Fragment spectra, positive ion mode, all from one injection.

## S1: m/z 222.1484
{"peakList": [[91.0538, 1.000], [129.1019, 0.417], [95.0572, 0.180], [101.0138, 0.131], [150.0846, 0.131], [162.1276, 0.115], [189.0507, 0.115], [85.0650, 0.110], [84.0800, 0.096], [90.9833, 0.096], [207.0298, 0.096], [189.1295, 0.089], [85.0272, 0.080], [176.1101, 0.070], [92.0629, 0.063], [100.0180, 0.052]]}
Ion formula probably C13H20NO2+. (p = 0.86). Retention 15.6 min.
Annotated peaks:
  84.0800 = C5H10N+
  85.0650 = C5H9O+
  91.0538 = C7H7+
  162.1276 = C11H16N+ (loss of C2H4O2)

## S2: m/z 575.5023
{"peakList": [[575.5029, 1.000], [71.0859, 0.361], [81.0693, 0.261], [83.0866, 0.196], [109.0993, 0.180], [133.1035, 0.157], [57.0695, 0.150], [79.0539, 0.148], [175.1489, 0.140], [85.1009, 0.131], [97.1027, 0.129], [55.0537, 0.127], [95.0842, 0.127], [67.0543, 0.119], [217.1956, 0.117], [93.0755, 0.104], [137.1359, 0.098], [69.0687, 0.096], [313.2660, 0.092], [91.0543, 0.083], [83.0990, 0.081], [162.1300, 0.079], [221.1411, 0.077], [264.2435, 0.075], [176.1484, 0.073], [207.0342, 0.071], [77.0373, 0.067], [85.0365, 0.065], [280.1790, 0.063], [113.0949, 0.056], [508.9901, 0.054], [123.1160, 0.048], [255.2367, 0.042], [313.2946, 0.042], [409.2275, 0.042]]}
Ion formula probably C37H67O4+. Retention 15.6 min.

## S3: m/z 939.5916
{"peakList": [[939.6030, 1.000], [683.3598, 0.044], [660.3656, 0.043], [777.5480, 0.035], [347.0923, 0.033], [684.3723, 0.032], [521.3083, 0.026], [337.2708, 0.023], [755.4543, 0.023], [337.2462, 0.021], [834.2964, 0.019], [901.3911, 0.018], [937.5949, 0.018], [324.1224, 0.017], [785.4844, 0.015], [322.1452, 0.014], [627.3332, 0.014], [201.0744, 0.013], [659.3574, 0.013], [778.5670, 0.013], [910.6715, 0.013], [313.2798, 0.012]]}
Ion formula probably C51H88O13P+. This scan alone may not settle the call. Retention 15.6 min.

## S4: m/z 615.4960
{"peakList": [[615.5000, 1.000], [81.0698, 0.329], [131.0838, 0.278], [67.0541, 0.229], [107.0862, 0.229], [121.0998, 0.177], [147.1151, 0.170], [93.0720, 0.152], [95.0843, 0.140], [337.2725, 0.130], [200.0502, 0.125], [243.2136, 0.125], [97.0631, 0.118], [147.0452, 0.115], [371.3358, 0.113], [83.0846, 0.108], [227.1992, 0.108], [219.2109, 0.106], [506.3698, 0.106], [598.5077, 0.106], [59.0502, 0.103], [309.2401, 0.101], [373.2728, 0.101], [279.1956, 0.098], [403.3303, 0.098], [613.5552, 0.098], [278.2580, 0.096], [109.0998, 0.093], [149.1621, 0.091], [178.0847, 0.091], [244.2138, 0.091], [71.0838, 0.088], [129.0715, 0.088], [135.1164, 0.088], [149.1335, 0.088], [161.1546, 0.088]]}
Ion formula probably C39H67O5+. Retention 15.6 min.

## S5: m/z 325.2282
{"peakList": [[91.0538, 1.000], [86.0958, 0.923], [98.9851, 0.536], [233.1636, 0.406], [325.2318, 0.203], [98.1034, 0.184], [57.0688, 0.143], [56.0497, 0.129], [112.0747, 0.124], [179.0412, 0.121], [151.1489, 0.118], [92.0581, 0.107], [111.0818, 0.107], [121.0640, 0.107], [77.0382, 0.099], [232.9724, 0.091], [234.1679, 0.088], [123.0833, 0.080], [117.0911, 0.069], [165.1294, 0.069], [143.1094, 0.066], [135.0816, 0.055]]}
Likely Denatonium, CC[N+](CC)(CC(=O)Nc1c(C)cccc1C)Cc1ccccc1 (C21H29N2O, [M]+). Likely class: Carboxylic acids and derivatives. (p = 0.86). Retention 15.7 min.
Annotated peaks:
  56.0497 = C3H6N+
  57.0688 = C4H9+
  77.0382 = C6H5+ phenyl
  86.0958 = C5H12N+
  91.0538 = C7H7+ benzyl/tropylium
  112.0747 = C6H10NO+
  121.0640 = C8H9O+
  233.1636 = C14H21N2O+ (loss of C7H8)
Candidates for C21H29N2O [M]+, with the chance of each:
  Denatonium, CC[N+](CC)(CC(=O)Nc1c(C)cccc1C)Cc1ccccc1 86%
  something else 14%

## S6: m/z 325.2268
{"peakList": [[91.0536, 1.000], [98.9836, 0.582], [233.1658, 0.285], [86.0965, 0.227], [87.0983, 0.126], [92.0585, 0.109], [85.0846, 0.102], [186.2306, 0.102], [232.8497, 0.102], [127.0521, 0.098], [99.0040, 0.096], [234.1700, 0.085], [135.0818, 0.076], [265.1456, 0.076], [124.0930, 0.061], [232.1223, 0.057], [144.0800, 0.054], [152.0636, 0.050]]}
Ion formula C21H29N2O+; adduct and structure open. This scan alone may not settle the call. Retention 15.7 min.

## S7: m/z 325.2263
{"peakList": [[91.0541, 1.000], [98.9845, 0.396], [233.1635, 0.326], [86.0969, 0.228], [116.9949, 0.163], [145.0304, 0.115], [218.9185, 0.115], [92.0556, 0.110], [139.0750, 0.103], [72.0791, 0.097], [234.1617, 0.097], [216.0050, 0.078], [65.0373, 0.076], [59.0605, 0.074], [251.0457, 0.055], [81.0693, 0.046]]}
Likely Denatonium, CC[N+](CC)(CC(=O)Nc1c(C)cccc1C)Cc1ccccc1 (C21H29N2O, [M]+). Likely class: Carboxylic acids and derivatives. (p = 0.85). Retention 15.7 min.
Annotated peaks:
  59.0605 = C2H7N2+
  81.0693 = C6H9+
  86.0969 = C5H12N+
  91.0541 = C7H7+ benzyl/tropylium
  233.1635 = C14H21N2O+ (loss of C7H8)
Candidates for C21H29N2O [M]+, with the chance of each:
  Denatonium, CC[N+](CC)(CC(=O)Nc1c(C)cccc1C)Cc1ccccc1 85%
  something else 15%

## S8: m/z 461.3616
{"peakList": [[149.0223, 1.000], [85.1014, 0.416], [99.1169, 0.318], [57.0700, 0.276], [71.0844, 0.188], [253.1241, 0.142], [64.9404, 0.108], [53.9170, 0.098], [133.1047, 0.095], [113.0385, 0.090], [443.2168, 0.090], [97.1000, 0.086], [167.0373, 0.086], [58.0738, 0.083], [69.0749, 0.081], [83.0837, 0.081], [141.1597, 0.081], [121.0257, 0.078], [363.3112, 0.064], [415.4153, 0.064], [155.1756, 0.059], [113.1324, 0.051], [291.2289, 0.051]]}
Ion formula C29H49O4+; adduct and structure open. This scan alone may not settle the call. (p = 0.94). Retention 15.7 min.
Annotated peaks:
  57.0700 = C4H9+
  71.0844 = C5H11+
  85.1014 = C6H13+
  97.1000 = C7H13+
  99.1169 = C7H15+
  113.0385 = C9H5+
  113.1324 = C8H17+
  149.0223 = C8H5O3+

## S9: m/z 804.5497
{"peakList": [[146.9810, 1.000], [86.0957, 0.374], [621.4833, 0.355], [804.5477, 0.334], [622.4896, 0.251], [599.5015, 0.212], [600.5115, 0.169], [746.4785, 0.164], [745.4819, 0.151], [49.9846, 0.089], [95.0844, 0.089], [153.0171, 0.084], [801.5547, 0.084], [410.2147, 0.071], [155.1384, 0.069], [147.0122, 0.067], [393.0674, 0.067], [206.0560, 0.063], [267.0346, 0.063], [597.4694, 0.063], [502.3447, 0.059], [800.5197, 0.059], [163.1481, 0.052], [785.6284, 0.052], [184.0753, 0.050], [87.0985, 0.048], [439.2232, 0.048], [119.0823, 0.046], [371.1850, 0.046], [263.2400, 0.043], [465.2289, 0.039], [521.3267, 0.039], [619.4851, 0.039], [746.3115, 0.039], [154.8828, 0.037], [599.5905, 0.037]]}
A weak lead: PC O-36:5;O, C44H80NO8P, [M+Na]+. (p = 0.66). Retention 15.7 min.
Annotated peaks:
  86.0957 = C5H12N+
  95.0844 = C7H11+
  146.9810 = C2H5NaO4P+
  153.0171 = C7H5O4+
  163.1481 = C12H19+
  184.0753 = C12H10NO+
  371.1850 = C22H27O5+
  502.3447 = C30H49NO3P+
  622.4896 = C35H70NNaO4P+
  804.5477 = C44H80NNaO8P+ (precursor)

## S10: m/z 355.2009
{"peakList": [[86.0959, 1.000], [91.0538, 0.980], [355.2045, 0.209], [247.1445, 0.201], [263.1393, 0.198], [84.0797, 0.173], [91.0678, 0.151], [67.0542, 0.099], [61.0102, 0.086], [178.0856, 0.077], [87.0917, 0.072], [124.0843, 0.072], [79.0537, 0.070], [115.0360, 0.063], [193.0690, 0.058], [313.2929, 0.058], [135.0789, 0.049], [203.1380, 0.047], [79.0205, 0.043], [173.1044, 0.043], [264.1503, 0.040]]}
Ion formula probably C21H27N2O3+. This scan alone may not settle the call. (p = 0.81). Retention 15.8 min.
Annotated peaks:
  67.0542 = C5H7+
  79.0537 = C6H7+
  84.0797 = C5H10N+
  86.0959 = C5H12N+
  87.0917 = C4H11N2+
  91.0538 = C7H7+
  178.0856 = C10H12NO2+
  203.1380 = C9H19N2O3+
  247.1445 = C14H19N2O2+
  263.1393 = C14H19N2O3+ (loss of C7H8)
  355.2045 = C21H27N2O3+ (precursor)

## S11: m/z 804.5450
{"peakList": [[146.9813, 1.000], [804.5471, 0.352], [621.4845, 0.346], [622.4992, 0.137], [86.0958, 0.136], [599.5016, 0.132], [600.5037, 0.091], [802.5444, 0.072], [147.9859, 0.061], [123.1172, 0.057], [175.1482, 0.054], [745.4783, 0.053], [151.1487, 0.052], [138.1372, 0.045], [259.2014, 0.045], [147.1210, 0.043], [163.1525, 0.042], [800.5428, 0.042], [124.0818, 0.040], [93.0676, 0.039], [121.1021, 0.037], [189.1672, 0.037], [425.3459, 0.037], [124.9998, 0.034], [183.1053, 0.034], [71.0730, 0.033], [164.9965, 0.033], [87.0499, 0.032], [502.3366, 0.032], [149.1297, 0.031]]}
Probably PC 36:4, C44H80NO8P, as [M+Na]+. This scan alone may not settle the call. (p = 0.87). Retention 15.8 min.
Annotated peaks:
  86.0958 = C5H12N+
  123.1172 = C9H15+
  146.9813 = C2H5NaO4P+
  151.1487 = C11H19+
  175.1482 = C13H19+
  259.2014 = C16H28NaO+
  745.4783 = C41H71NaO8P+ (loss of C3H9N)

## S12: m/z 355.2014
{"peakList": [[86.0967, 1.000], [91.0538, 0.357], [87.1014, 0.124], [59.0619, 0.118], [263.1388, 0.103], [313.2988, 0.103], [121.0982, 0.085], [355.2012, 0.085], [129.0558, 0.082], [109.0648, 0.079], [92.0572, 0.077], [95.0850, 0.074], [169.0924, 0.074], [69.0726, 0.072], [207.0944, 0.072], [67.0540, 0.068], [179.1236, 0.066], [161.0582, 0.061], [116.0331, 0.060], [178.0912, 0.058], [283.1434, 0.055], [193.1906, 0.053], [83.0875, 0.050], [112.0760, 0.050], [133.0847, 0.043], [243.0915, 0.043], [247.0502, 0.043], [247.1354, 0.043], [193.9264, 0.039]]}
Ion formula probably C21H27N2O3+. (p = 0.82). Retention 15.8 min.
Annotated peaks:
  67.0540 = C5H7+
  86.0967 = C5H12N+
  91.0538 = C7H7+
  95.0850 = C7H11+
  109.0648 = C7H9O+
  112.0760 = C6H10NO+
  116.0331 = C4H6NO3+
  263.1388 = C14H19N2O3+ (loss of C7H8)
  283.1434 = C17H19N2O2+ (loss of C4H8O)
  355.2012 = C21H27N2O3+ (precursor)

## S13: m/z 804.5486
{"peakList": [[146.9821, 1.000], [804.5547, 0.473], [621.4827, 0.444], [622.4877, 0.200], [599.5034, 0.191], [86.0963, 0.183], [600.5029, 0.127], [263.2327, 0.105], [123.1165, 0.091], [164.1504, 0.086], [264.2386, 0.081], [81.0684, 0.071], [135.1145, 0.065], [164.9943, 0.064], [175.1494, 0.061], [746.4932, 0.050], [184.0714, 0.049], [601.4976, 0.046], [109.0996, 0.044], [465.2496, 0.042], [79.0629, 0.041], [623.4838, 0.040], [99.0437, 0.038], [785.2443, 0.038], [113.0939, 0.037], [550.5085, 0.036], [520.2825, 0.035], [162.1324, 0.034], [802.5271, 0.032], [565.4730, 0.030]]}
Likely formula C44H80NO8P ([M+Na]+, ion C44H80NNaO8P+). Likely class: Glycerophospholipids. (p = 0.90). Retention 15.8 min.
Annotated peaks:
  86.0963 = C5H12N+
  123.1165 = C9H15+
  146.9821 = C2H5NaO4P+
  263.2327 = C16H32NaO+
  599.5034 = C39H67O4+
  601.4976 = C42H65O2+
  804.5547 = C44H80NNaO8P+ (precursor)

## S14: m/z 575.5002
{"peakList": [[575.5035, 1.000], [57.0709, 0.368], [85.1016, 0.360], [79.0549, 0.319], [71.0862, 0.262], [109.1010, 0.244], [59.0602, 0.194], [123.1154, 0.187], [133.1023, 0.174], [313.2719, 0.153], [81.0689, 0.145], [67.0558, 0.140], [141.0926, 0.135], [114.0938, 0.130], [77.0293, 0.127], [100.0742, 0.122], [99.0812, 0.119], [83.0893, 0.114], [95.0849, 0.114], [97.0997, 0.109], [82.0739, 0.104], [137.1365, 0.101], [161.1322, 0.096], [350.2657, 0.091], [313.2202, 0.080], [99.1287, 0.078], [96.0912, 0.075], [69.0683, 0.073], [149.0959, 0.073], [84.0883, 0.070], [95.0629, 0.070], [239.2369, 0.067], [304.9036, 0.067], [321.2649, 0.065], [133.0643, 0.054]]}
Ion formula C37H67O4+; adduct and structure open. This scan alone may not settle the call. Retention 15.8 min.

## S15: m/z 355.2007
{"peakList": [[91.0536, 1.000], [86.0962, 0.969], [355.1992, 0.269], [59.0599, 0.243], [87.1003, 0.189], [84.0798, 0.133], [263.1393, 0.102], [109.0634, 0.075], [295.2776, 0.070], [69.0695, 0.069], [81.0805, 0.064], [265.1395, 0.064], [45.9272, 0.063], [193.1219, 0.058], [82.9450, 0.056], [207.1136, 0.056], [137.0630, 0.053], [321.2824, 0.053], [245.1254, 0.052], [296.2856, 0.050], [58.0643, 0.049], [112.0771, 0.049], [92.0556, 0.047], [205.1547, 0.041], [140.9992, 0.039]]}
Ion formula probably C21H27N2O3+. This scan alone may not settle the call. (p = 0.81). Retention 15.8 min.
Annotated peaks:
  58.0643 = C3H8N+
  59.0599 = C2H7N2+
  69.0695 = C5H9+
  84.0798 = C5H10N+
  86.0962 = C5H12N+
  91.0536 = C7H7+
  193.1219 = C12H17O2+
  205.1547 = C9H21N2O3+
  263.1393 = C14H19N2O3+ (loss of C7H8)
  355.1992 = C21H27N2O3+ (precursor)

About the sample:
Source: Nepenthes x ventrata
Mass spectrometer: Bruker Daltonics maXis series
Time: 0 h
Material: pitcher tissue
Extract: non-polar (MTBE)
Treatment: untreated (no prey)
Method: diluted 1:10 injection, positive mode
Data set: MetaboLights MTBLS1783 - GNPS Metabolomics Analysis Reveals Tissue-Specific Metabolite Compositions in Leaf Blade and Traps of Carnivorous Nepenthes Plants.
